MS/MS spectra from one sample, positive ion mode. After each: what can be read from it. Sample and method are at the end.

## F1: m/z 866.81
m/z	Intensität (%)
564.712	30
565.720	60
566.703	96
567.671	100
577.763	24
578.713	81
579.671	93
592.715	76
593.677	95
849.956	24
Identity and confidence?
Ion formula probably C54H106NO6+. The selected precursor is its M+2 isotope peak. RT = 4297 s

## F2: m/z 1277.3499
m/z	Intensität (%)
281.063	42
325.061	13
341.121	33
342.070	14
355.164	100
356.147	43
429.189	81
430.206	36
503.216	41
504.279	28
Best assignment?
Likely siloxane background ion. This scan alone may not settle the call. RT = 4195 s

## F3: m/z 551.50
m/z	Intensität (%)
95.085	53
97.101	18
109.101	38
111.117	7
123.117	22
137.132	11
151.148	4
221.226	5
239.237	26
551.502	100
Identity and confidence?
Small ions: 151.148 C11H19+, 137.132 C10H17+, 123.117 C9H15+, 111.117 C8H15+, 109.101 C8H13+, 97.101 C7H13+, 95.085 C7H11+. RT = 4224 s

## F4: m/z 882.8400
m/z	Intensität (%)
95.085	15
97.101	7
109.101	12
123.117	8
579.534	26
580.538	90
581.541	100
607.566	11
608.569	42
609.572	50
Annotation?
Small ions: 123.117 C9H15+, 109.101 C8H13+, 97.101 C7H13+, 95.085 C7H11+. RT = 4356 s

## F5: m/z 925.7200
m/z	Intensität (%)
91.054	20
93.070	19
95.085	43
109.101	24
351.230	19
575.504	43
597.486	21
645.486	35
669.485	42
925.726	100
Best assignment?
Small ions: 109.101 C8H13+, 95.085 C7H11+, 93.070 C7H9+, 91.054 C7H7+. RT = 4170 s

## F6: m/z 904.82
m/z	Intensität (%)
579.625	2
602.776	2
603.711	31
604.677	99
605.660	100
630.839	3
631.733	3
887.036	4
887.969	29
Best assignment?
Ion formula probably C57H108NO6+. The selected precursor is its M+2 isotope peak. RT = 4273 s

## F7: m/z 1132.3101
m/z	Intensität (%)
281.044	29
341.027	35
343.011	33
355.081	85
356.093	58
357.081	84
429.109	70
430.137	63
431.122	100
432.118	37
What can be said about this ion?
Likely siloxane background ion. This scan alone may not settle the call. RT = 4133 s

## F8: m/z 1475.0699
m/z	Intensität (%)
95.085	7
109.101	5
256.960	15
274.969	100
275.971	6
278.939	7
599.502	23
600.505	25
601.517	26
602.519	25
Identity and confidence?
Small ions: 109.101 C8H13+, 95.085 C7H11+. RT = 4007 s

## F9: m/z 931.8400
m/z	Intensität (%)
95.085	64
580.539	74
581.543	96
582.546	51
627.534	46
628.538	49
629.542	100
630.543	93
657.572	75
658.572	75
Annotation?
Small ions: 95.085 C7H11+. RT = 4303 s

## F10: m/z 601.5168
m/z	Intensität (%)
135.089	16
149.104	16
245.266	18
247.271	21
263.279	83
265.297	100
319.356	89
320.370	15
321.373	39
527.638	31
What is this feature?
Not annotated. RT = 3968 s

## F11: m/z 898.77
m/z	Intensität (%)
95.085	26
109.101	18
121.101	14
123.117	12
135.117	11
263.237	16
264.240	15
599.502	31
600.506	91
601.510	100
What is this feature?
Ion formula probably C57H102NO6+. The selected precursor is its M+2 isotope peak. RT = 4161 s

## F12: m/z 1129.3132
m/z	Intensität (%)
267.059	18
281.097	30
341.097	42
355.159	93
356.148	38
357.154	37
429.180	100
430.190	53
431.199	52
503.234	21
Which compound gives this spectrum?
Likely siloxane background ion. This scan alone may not settle the call. RT = 4132 s

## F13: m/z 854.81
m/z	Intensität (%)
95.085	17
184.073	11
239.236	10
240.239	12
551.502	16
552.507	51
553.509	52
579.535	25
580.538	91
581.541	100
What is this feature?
Small ions: 95.085 C7H11+. RT = 4314 s

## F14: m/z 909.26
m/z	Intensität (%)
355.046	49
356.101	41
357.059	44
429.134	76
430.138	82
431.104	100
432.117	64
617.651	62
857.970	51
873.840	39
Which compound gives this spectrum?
Likely siloxane background ion. This scan alone may not settle the call. RT = 3985 s

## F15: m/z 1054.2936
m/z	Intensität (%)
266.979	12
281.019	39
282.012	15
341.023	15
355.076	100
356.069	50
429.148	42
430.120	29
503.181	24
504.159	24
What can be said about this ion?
Likely siloxane background ion. This scan alone may not settle the call. RT = 4087 s

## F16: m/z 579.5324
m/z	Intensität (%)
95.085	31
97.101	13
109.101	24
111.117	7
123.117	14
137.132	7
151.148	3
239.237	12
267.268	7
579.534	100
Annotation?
Small ions: 151.148 C11H19+, 137.132 C10H17+, 123.117 C9H15+, 111.117 C8H15+, 109.101 C8H13+, 97.101 C7H13+, 95.085 C7H11+. RT = 4317 s

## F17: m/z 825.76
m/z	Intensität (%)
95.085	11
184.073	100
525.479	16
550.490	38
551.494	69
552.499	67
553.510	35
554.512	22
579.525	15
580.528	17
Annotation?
Small ions: 95.085 C7H11+. RT = 4234 s

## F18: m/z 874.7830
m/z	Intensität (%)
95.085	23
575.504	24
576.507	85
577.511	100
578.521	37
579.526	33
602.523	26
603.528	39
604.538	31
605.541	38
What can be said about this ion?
Small ions: 95.085 C7H11+. RT = 4229 s

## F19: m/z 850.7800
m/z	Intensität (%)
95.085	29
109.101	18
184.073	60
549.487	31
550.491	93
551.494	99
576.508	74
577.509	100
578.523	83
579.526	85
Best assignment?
Small ions: 109.101 C8H13+, 95.085 C7H11+. RT = 4224 s

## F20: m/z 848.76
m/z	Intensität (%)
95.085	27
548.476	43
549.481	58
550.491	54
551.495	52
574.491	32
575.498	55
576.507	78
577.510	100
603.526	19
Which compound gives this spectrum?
Ion formula probably C53H100NO6+. The selected precursor is its M+2 isotope peak. RT = 4183 s

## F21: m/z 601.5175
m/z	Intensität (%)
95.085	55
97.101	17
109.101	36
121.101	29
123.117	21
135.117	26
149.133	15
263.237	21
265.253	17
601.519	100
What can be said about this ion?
Small ions: 149.133 C11H17+, 135.117 C10H15+, 123.117 C9H15+, 121.101 C9H13+, 109.101 C8H13+, 97.101 C7H13+, 95.085 C7H11+. RT = 4191 s

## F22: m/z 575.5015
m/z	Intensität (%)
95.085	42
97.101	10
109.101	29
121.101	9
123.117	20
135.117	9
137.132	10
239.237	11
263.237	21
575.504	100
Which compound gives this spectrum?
Small ions: 137.132 C10H17+, 135.117 C10H15+, 123.117 C9H15+, 121.101 C9H13+, 109.101 C8H13+, 97.101 C7H13+, 95.085 C7H11+. RT = 4240 s

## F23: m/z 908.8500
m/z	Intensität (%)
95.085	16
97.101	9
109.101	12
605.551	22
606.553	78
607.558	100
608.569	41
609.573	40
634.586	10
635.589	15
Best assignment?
Small ions: 109.101 C8H13+, 97.101 C7H13+, 95.085 C7H11+. RT = 4357 s

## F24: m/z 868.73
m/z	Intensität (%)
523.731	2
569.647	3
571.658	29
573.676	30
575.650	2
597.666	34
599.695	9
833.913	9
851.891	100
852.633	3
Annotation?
Ion formula probably C55H96NO6+. The selected precursor is its M+2 isotope peak. RT = 4107 s

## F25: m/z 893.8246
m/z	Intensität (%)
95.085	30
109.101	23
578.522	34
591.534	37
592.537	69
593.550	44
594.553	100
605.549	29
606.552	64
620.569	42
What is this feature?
Small ions: 109.101 C8H13+, 95.085 C7H11+. RT = 4324 s

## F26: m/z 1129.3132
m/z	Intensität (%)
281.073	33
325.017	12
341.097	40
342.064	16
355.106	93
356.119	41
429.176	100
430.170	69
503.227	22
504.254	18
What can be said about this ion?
Likely siloxane background ion. This scan alone may not settle the call. RT = 4132 s

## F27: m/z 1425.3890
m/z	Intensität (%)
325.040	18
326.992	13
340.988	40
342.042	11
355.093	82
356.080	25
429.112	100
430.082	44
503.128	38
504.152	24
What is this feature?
Likely siloxane background ion. This scan alone may not settle the call. RT = 4246 s

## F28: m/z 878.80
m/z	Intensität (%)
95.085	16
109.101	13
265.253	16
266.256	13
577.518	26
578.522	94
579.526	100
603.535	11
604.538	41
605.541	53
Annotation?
Small ions: 109.101 C8H13+, 95.085 C7H11+. RT = 4269 s

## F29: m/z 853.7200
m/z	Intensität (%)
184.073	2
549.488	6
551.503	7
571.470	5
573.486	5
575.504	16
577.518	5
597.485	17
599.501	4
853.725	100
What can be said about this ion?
No annotation. RT = 4233 s

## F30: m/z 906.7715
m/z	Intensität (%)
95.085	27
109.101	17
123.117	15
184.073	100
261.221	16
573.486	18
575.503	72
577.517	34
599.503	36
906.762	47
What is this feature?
Small ions: 123.117 C9H15+, 109.101 C8H13+, 95.085 C7H11+. RT = 3951 s

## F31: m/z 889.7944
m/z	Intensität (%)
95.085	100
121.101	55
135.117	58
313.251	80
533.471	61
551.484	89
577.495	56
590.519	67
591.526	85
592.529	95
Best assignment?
Small ions: 135.117 C10H15+, 121.101 C9H13+, 95.085 C7H11+. RT = 4228 s

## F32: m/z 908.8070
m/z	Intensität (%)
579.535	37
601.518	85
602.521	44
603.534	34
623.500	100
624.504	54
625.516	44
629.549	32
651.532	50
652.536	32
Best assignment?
Unknown. RT = 4297 s

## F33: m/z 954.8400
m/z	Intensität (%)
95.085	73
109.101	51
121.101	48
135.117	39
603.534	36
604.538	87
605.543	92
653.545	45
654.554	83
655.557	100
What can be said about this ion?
Ion formula probably C61H110NO6+. The selected precursor is its M+2 isotope peak. RT = 4265 s

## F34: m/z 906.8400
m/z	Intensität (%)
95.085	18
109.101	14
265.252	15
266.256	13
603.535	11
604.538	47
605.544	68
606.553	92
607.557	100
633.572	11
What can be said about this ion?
Ion formula probably C57H110NO6+. The selected precursor is its M+2 isotope peak. RT = 4313 s

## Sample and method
Source: Papio anubis
Acquired on: LTQ Orbitrap Velos (Thermo Scientific)
Material: fetal cardiac tissue
Data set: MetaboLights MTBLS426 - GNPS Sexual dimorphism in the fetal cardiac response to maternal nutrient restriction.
Keywords: Papio anubis
MassIVE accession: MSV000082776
